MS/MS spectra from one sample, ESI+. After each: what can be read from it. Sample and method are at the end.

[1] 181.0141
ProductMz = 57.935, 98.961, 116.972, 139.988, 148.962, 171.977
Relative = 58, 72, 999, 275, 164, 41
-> Likely inorganic or metal-containing ion. Retention 565 s.

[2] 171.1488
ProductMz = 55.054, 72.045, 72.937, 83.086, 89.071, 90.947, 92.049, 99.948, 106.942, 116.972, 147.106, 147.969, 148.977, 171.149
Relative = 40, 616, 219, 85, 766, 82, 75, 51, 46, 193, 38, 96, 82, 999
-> [M+H]+ of C9H18N2O; best candidate, uncertain: 3-Cyclohexyl-1,1-dimethylurea, CN(C)C(=O)NC1CCCCC1. Retention 571 s.
Peak formulas, by exact mass: m/z 55.054 C4H7+ (C5H12N2O lost) | m/z 72.045 C3H6NO+ (C6H13N lost) | m/z 83.086 C6H11+ (C3H8N2O lost) | m/z 89.071 C3H9N2O+ (C6H10 lost) | m/z 92.049 C6H6N+ (C3H13NO lost) | m/z 171.149 C9H19N2O+ (precursor)
Possible structures for C9H18N2O [M+H]+ (probability): 3-Cyclohexyl-1,1-dimethylurea, CN(C)C(=O)NC1CCCCC1, p=59% | other, p=41%

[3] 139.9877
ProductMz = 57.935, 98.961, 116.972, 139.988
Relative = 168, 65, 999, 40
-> Likely inorganic or metal-containing ion. Retention 582 s.

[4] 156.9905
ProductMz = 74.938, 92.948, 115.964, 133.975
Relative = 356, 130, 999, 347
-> Likely inorganic or metal-containing ion. Retention 579 s.

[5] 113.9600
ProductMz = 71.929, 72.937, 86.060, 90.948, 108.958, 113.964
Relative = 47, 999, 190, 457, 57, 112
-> Likely inorganic or metal-containing ion. Retention 553 s.

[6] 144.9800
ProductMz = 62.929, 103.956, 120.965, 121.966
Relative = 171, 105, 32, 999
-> Likely inorganic or metal-containing ion. A better scan would help confirm this. Retention 593 s.

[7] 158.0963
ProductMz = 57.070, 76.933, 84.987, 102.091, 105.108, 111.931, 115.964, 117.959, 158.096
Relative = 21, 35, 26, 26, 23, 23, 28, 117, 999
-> Likely inorganic or metal-containing ion. A better scan would help confirm this. Retention 566 s.

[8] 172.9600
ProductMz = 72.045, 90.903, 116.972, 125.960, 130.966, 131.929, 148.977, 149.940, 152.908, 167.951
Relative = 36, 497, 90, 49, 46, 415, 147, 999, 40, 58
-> Likely inorganic or metal-containing ion. Retention 555 s.

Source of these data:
MS platform: Q Exactive
This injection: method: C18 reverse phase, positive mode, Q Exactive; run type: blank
Project: ONR Primary - Stool
